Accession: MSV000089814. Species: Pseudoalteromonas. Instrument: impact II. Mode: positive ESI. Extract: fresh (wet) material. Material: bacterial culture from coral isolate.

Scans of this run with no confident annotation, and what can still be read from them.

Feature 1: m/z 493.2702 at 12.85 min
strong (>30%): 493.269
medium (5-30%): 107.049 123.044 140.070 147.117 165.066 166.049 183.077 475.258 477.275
Likely formula C29H36N2O5 ([M+H]+, ion C29H37N2O5+).
Fragment ions: 493.269 C29H37N2O5+ (precursor); 475.258 C29H35N2O4+ loss of H2O; 183.077 C8H11N2O3+; 166.049 C8H8NO3+; 165.066 C8H9N2O2+; 147.117 C11H15+; 140.070 C7H10NO2+; 123.044 C7H7O2+; 107.049 C7H7O+

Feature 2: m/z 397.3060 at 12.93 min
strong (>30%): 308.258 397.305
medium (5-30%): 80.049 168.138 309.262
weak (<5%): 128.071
Ion formula probably C22H41N2O4+.
Fragment ions: 397.305 C22H41N2O4+ (precursor); 308.258 C19H34NO2+ loss of C3H7NO2; 168.138 C10H18NO+; 128.071 C6H10NO2+; 80.049 C5H6N+

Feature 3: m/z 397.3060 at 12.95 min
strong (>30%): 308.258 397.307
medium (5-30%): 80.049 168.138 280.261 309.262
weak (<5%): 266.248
Ion formula probably C22H41N2O4+.
Fragment ions: 397.307 C22H41N2O4+ (precursor); 308.258 C19H34NO2+ loss of C3H7NO2; 266.248 C17H32NO+; 168.138 C10H18NO+; 80.049 C5H6N+

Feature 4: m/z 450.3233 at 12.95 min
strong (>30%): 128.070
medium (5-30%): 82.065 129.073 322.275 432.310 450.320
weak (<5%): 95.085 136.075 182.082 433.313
Likely formula C26H43NO5 ([M+H]+, ion C26H44NO5+). A better scan would help confirm this.
Fragment ions: 450.320 C26H44NO5+ (precursor); 432.310 C26H42NO4+ loss of H2O; 322.275 C20H36NO2+; 136.075 C8H10NO+; 128.070 C6H10NO2+; 82.065 C5H8N+

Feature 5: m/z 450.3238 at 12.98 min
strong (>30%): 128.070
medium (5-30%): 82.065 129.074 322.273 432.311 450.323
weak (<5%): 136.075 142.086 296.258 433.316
Ranked ion formulas (unconfirmed): C26H44NO5+, score 0.78. Assuming C26H44NO5+: fragment formulas: 432.311 C26H42NO4+, 322.273 C20H36NO2+, 136.075 C8H10NO+, 128.070 C6H10NO2+, 82.065 C5H8N+.

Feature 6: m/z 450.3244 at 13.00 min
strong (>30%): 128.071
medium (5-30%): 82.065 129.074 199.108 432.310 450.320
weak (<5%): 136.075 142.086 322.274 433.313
Ranked ion formulas (unconfirmed): C23H48NO5S+, score 0.54. If right, neutral C23H47NO5S, [M+H]+. Assuming C23H48NO5S+: fragment formulas: 322.274 C20H36NO2+, 128.071 C6H10NO2+, 82.065 C5H8N+.

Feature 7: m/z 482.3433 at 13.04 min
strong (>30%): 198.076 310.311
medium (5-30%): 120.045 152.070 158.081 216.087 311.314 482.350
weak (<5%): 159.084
By mass alone: 158.081 C7H12NO3+. Ranked ion formulas (unconfirmed): C24H53NO4PS+, score 0.48.

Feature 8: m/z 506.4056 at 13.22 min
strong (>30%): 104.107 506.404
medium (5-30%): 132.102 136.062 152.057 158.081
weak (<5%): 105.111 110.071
By mass alone: 136.062 C5H6N5+, 132.102 C6H14NO2+, 104.107 C5H14NO+. Often a marker: 136.062 (protonated adenine), 104.107 (choline); isomers are possible. Ranked ion formulas (unconfirmed): C27H56NO7+, score 0.49.

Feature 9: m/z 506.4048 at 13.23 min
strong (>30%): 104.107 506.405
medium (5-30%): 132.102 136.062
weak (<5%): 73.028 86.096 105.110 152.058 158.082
By mass alone: 132.102 C6H14NO2+, 104.107 C5H14NO+. Often a marker: 104.107 (choline); isomers are possible. Ranked ion formulas (unconfirmed): C27H56NO7+, score 0.81.

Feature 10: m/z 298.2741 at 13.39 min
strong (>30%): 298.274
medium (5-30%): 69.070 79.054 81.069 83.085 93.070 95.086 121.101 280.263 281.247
Tentatively the lipid NAE 16:1 (C18H35NO2, [M+H]+).
Fragment ions: 298.274 C18H36NO2+ (precursor); 281.247 C18H33O2+ loss of NH3; 280.263 C18H34NO+ loss of H2O; 121.101 C9H13+; 95.086 C7H11+; 93.070 C7H9+; 83.085 C6H11+; 81.069 C6H9+; 79.054 C6H7+; 69.070 C5H9+

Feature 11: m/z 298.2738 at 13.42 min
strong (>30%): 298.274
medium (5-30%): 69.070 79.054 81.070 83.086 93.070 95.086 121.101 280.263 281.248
Tentatively the lipid NAE 16:1 (C18H35NO2, [M+H]+).
Fragment ions: 298.274 C18H36NO2+ (precursor); 281.248 C18H33O2+ loss of NH3; 280.263 C18H34NO+ loss of H2O; 121.101 C9H13+; 95.086 C7H11+; 93.070 C7H9+; 83.086 C6H11+; 81.070 C6H9+; 79.054 C6H7+; 69.070 C5H9+

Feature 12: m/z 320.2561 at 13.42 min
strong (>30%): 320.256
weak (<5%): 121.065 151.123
Composition C18H35NNaO2+; not identified further. Another ion of the same compound would help confirm this.

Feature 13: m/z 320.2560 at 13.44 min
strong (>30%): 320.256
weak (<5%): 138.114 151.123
Composition C18H35NNaO2+; not identified further. Another ion of the same compound would help confirm this.

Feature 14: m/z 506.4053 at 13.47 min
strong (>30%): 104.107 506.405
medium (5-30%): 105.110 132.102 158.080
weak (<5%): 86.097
By mass alone: 132.102 C6H14NO2+, 104.107 C5H14NO+. Often a marker: 104.107 (choline); isomers are possible. Ranked ion formulas (unconfirmed): C27H56NO7+, score 0.83.

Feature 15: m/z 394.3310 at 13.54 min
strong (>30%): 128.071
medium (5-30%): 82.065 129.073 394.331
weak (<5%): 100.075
Ion formula probably C24H44NO3+.
Fragment ions: 394.331 C24H44NO3+ (precursor); 128.071 C6H10NO2+; 100.075 C5H10NO+; 82.065 C5H8N+

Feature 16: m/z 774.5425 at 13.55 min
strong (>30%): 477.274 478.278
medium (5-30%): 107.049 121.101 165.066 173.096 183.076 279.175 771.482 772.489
By mass alone: 121.101 C9H13+, 107.049 C7H7O+.

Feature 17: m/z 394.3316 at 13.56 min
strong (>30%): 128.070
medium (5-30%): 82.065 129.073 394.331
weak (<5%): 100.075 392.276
Ion formula probably C24H44NO3+.
Fragment ions: 394.331 C24H44NO3+ (precursor); 128.070 C6H10NO2+; 82.065 C5H8N+

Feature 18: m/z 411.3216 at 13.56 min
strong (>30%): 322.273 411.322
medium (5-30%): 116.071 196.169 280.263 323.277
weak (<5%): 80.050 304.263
Ion formula probably C23H43N2O4+. Class: Carboxylic acids and derivatives.
Fragment ions: 411.322 C23H43N2O4+ (precursor); 322.273 C20H36NO2+ loss of C3H7NO2; 304.263 C20H34NO+; 280.263 C18H34NO+; 196.169 C12H22NO+; 116.071 C5H10NO2+; 80.050 C5H6N+

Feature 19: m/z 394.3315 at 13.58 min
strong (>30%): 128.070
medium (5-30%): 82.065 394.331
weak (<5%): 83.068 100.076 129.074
Ion formula probably C24H44NO3+.
Fragment ions: 394.331 C24H44NO3+ (precursor); 128.070 C6H10NO2+; 82.065 C5H8N+

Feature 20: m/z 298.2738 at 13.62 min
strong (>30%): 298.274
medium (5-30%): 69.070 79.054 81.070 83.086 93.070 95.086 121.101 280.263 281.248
Tentatively the lipid NAE 16:1 (C18H35NO2, [M+H]+).
Fragment ions: 298.274 C18H36NO2+ (precursor); 281.248 C18H33O2+ loss of NH3; 280.263 C18H34NO+ loss of H2O; 121.101 C9H13+; 95.086 C7H11+; 93.070 C7H9+; 83.086 C6H11+; 81.070 C6H9+; 79.054 C6H7+; 69.070 C5H9+

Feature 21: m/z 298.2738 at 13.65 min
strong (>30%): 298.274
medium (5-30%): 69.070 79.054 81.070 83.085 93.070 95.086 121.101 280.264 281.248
Tentatively the lipid NAE 16:1 (C18H35NO2, [M+H]+).
Fragment ions: 298.274 C18H36NO2+ (precursor); 281.248 C18H33O2+ loss of NH3; 280.264 C18H34NO+ loss of H2O; 121.101 C9H13+; 95.086 C7H11+; 93.070 C7H9+; 83.085 C6H11+; 81.070 C6H9+; 79.054 C6H7+; 69.070 C5H9+

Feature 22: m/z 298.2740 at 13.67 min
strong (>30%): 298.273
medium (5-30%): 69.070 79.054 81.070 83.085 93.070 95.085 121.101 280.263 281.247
Tentatively the lipid NAE 16:1 (C18H35NO2, [M+H]+).
Fragment ions: 298.273 C18H36NO2+ (precursor); 281.247 C18H33O2+ loss of NH3; 280.263 C18H34NO+ loss of H2O; 121.101 C9H13+; 95.085 C7H11+; 93.070 C7H9+; 83.085 C6H11+; 81.070 C6H9+; 79.054 C6H7+; 69.070 C5H9+

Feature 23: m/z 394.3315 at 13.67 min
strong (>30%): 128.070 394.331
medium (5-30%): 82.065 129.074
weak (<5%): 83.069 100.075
Ion formula probably C24H44NO3+.
Fragment ions: 394.331 C24H44NO3+ (precursor); 128.070 C6H10NO2+; 82.065 C5H8N+

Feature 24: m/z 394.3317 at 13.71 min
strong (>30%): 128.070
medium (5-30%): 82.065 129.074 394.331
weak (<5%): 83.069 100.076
Ion formula probably C24H44NO3+.
Fragment ions: 394.331 C24H44NO3+ (precursor); 128.070 C6H10NO2+; 82.065 C5H8N+

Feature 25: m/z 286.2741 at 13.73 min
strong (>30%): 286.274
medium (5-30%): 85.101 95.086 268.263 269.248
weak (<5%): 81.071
[M+H]+ of C17H35NO2; probably Pentadecanoyl Ethanolamide, CCCCCCCCCCCCCCC(=O)NCCO or a near isomer.
Fragment ions: 286.274 C17H36NO2+ (precursor); 269.248 C17H33O2+ loss of NH3; 268.263 C17H34NO+ loss of H2O; 95.086 C7H11+; 85.101 C6H13+; 81.071 C6H9+
Possible structures for C17H35NO2 [M+H]+ (probability): Pentadecanoyl Ethanolamide, CCCCCCCCCCCCCCC(=O)NCCO: 13%; other: 87%

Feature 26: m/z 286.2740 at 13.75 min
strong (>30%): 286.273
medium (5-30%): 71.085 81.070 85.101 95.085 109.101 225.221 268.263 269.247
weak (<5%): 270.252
[M+H]+ of C17H35NO2; probably Pentadecanoyl Ethanolamide, CCCCCCCCCCCCCCC(=O)NCCO or a near isomer. Class: Organonitrogen compounds.
Fragment ions: 286.273 C17H36NO2+ (precursor); 269.247 C17H33O2+ loss of NH3; 268.263 C17H34NO+ loss of H2O; 225.221 C15H29O+ loss of C2H7NO; 109.101 C8H13+; 95.085 C7H11+; 85.101 C6H13+; 81.070 C6H9+; 71.085 C5H11+
Possible structures for C17H35NO2 [M+H]+ (probability): Pentadecanoyl Ethanolamide, CCCCCCCCCCCCCCC(=O)NCCO: 12%; other: 88%

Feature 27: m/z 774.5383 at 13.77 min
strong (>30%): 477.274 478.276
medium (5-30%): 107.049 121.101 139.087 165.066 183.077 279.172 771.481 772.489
By mass alone: 139.087 C7H11N2O+, 121.101 C9H13+, 107.049 C7H7O+.

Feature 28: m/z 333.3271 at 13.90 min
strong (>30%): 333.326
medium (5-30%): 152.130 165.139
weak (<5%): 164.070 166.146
Ion formula probably C22H41N2+.
Fragment ions: 333.326 C22H41N2+ (precursor); 165.139 C10H17N2+

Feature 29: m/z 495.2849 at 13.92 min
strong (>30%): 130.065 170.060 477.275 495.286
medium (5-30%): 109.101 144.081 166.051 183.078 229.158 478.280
Likely formula C29H38N2O5 ([M+H]+, ion C29H39N2O5+).
Fragment ions: 495.286 C29H39N2O5+ (precursor); 477.275 C29H37N2O4+ loss of H2O; 229.158 C16H21O+; 170.060 C11H8NO+; 166.051 C8H8NO3+; 144.081 C10H10N+; 130.065 C9H8N+; 109.101 C8H13+

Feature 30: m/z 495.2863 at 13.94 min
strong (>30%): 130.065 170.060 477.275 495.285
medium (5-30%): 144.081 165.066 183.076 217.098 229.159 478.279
Likely formula C29H38N2O5 ([M+H]+, ion C29H39N2O5+).
Fragment ions: 495.285 C29H39N2O5+ (precursor); 477.275 C29H37N2O4+ loss of H2O; 229.159 C16H21O+; 217.098 C12H13N2O2+; 183.076 C8H11N2O3+; 170.060 C11H8NO+; 165.066 C8H9N2O2+; 144.081 C10H10N+; 130.065 C9H8N+

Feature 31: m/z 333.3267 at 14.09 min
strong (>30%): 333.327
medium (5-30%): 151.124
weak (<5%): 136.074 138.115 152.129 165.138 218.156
Ion formula probably C22H41N2+.
Fragment ions: 333.327 C22H41N2+ (precursor); 165.138 C10H17N2+; 151.124 C9H15N2+

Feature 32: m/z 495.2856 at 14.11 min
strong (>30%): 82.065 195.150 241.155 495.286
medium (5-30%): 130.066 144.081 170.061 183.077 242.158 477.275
Likely formula C29H38N2O5 ([M+H]+, ion C29H39N2O5+). A better scan would help confirm this.
Fragment ions: 495.286 C29H39N2O5+ (precursor); 477.275 C29H37N2O4+ loss of H2O; 241.155 C12H21N2O3+; 195.150 C11H19N2O+; 170.061 C11H8NO+; 144.081 C10H10N+; 130.066 C9H8N+; 82.065 C5H8N+

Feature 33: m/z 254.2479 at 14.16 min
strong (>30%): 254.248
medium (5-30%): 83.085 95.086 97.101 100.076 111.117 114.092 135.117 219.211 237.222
Likely formula C16H31NO ([M+H]+, ion C16H32NO+).
Fragment ions: 254.248 C16H32NO+ (precursor); 237.222 C16H29O+ loss of NH3; 219.211 C16H27+ loss of H2O + NH3; 135.117 C10H15+; 114.092 C6H12NO+; 111.117 C8H15+; 100.076 C5H10NO+; 97.101 C7H13+; 95.086 C7H11+; 83.085 C6H11+

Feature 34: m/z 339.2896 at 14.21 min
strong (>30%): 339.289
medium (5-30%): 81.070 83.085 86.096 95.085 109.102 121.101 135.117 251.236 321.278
Precursor loses H2O to 321.278. By mass alone: 135.117 C10H15+, 121.101 C9H13+, 109.102 C8H13+, 95.085 C7H11+, 86.096 C5H12N+, 83.085 C6H11+, 81.070 C6H9+. Often a marker: 86.096 (leucine or isoleucine immonium); isomers are possible.
